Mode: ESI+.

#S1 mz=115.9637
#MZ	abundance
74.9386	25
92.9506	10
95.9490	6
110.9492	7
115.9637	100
Reads as inorganic or metal-containing ion. Estimated probability 0.65. It comes off at 699 s.

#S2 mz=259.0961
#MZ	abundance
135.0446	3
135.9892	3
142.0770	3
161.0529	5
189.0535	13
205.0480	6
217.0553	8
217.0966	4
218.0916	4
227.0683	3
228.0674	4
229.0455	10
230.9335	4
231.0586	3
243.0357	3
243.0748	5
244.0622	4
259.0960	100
Ion formula C15H15O4+; adduct and structure open. It comes off at 685 s.

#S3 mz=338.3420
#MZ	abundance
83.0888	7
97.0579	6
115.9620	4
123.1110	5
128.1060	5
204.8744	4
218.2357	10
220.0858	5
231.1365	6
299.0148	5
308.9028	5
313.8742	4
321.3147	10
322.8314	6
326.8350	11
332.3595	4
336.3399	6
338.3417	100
Best ion formula, uncertain: C22H44NO+. A better scan would help confirm this. It comes off at 693 s.

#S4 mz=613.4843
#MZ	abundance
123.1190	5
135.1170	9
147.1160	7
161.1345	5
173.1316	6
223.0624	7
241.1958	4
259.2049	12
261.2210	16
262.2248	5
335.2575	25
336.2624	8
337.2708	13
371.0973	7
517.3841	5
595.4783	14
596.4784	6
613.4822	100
Ion C39H65O5+, likely [M+H]+ of C39H64O5; structure open. Class: Glycerolipids. Estimated probability 0.92. It comes off at 672 s.
Fragment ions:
  613.4822: precursor
  596.4784: C39H64O4+•
  517.3841: C32H53O5+ loss of C7H12
  337.2708: C21H37O3+
  335.2575: C21H35O3+
  261.2210: C18H29O+
  259.2049: C18H27O+
  173.1316: C13H17+
  147.1160: C11H15+
  135.1170: C10H15+

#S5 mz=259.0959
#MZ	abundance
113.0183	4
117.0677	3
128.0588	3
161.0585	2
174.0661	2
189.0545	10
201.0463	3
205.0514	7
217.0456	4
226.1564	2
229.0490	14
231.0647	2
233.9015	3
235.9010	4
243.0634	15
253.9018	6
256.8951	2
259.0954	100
Ion C15H15O4+, likely [M+H]+ of C15H14O4; structure open. It comes off at 686 s.

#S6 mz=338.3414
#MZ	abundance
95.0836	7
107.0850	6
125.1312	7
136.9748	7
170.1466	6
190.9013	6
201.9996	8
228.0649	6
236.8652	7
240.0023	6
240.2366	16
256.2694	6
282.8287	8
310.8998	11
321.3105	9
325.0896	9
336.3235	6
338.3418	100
Best ion formula, uncertain: C22H44NO+. It comes off at 692 s.

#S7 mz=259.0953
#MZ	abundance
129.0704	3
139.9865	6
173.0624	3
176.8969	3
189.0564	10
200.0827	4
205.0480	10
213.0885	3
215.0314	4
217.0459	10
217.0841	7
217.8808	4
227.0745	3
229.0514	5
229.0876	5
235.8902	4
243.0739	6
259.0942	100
Ion C15H15O4+, likely [M+H]+ of C15H14O4; structure open. It comes off at 684 s.

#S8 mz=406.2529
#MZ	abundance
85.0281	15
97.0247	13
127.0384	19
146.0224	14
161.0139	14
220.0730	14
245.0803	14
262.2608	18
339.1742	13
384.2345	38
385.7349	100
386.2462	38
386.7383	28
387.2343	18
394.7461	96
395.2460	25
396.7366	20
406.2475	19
Precursor loses HF to 386.2462. Fragments with one fitting formula: 85.0281 C4H5O2+. It comes off at 702 s.

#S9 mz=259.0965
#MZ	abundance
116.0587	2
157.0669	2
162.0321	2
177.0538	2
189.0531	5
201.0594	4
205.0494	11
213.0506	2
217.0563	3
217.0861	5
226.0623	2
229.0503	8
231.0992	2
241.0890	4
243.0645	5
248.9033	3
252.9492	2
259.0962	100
Ion C15H15O4+, likely [M+H]+ of C15H14O4; structure open. It comes off at 651 s.

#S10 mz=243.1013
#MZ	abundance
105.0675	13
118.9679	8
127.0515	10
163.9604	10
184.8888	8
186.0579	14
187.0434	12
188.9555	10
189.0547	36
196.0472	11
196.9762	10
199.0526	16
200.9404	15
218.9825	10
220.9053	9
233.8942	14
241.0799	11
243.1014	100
Best ion formula, uncertain: C15H15O3+. A better scan would help confirm this. It comes off at 656 s.

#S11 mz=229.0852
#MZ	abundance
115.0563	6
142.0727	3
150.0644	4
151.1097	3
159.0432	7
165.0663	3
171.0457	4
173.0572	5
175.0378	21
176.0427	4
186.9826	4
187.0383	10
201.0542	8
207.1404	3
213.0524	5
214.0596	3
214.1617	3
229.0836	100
Ion formula C14H13O3+; adduct and structure open. It comes off at 677 s.

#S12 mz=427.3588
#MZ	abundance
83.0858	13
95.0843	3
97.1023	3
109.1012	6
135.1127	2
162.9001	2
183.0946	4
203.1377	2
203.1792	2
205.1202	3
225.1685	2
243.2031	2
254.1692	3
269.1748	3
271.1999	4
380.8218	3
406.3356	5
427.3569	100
Best ion formula, uncertain: C29H47O2+. A better scan would help confirm this. It comes off at 684 s.

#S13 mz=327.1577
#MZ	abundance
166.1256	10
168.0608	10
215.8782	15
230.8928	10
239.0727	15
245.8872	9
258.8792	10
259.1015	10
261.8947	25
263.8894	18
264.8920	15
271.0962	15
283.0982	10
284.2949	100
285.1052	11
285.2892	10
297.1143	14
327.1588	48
Best ion formula, uncertain: C20H23O4+. A better scan would help confirm this. Some main peaks are unassigned, so the spectrum may be mixed. It comes off at 690 s.

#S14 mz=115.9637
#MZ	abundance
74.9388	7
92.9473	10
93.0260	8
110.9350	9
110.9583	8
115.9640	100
Reads as inorganic or metal-containing ion. Estimated probability 0.65. It comes off at 665 s.

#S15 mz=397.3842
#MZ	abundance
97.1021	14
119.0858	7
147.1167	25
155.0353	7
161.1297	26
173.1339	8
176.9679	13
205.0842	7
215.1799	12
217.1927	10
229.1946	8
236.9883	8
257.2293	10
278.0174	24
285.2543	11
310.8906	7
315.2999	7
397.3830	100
Best ion formula, uncertain: C29H49+. A better scan would help confirm this. It comes off at 671 s.

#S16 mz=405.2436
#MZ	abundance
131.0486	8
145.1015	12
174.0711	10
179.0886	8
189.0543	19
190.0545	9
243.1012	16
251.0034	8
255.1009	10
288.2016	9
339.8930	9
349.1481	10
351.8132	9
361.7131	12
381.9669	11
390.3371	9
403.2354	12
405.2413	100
Fragments with one fitting formula: 145.1015 C11H13+. It comes off at 635 s.

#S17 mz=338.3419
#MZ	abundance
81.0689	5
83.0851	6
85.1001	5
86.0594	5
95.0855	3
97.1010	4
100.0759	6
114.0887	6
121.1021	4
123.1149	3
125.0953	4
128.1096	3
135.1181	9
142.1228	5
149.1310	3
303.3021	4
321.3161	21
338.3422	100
Likely the lipid FA 22:1 amide (C22H43NO, [M+H]+). Estimated probability 0.90. It comes off at 682 s.
Fragment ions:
  338.3422: precursor
  321.3161: C22H41O+ loss of NH3
  303.3021: C22H39+ loss of H2O + NH3
  149.1310: C11H17+
  142.1228: C8H16NO+
  125.0953: C8H13O+
  100.0759: C5H10NO+
  97.1010: C7H13+
  95.0855: C7H11+
  86.0594: C4H8NO+
  85.1001: C6H13+
  83.0851: C6H11+
  81.0689: C6H9+

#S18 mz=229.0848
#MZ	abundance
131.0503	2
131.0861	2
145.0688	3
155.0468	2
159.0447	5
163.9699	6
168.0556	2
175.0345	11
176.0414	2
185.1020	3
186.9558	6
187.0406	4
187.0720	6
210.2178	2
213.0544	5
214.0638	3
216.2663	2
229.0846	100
Best ion formula, uncertain: C14H13O3+. It comes off at 675 s.

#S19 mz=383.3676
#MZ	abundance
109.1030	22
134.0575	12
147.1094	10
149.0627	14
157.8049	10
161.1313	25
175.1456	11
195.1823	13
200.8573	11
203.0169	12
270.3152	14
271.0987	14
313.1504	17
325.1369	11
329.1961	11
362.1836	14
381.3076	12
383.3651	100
Best ion formula, uncertain: C28H47+. A better scan would help confirm this. It comes off at 648 s.

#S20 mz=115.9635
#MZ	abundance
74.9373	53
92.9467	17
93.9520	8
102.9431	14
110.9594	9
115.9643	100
Reads as inorganic or metal-containing ion. Estimated probability 0.80. It comes off at 696 s.

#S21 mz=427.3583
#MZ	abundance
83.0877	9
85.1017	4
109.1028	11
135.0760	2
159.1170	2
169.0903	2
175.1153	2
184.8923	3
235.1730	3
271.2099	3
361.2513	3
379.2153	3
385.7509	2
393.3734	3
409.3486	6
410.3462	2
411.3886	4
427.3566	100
Best ion formula, uncertain: C29H47O2+. A better scan would help confirm this. It comes off at 685 s.

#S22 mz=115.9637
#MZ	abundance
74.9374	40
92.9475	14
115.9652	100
Reads as inorganic or metal-containing ion. A better scan would help confirm this. Estimated probability 0.78. It comes off at 697 s.

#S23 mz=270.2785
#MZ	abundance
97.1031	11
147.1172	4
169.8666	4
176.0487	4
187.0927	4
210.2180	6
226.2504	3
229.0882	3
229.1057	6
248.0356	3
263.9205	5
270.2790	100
Best ion formula, uncertain: C17H36NO+. A better scan would help confirm this. It comes off at 659 s.

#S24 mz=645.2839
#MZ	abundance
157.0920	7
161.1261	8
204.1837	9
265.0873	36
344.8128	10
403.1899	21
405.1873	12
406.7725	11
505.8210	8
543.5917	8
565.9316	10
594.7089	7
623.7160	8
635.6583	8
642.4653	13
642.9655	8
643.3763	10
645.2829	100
Best ion formula, uncertain: C39H42NaO7+. Another ion of the same compound would help confirm this. It comes off at 668 s.

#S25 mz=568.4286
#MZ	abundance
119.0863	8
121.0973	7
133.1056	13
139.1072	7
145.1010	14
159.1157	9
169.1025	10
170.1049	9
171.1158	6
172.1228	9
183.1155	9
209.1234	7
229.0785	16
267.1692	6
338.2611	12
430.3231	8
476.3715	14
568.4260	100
Fragments with one fitting formula: 171.1158 C13H15+, 159.1157 C12H15+, 145.1010 C11H13+. It comes off at 683 s.

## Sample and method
Organism: Citrus sinensis
Acquired on: maXis 4G
Preparation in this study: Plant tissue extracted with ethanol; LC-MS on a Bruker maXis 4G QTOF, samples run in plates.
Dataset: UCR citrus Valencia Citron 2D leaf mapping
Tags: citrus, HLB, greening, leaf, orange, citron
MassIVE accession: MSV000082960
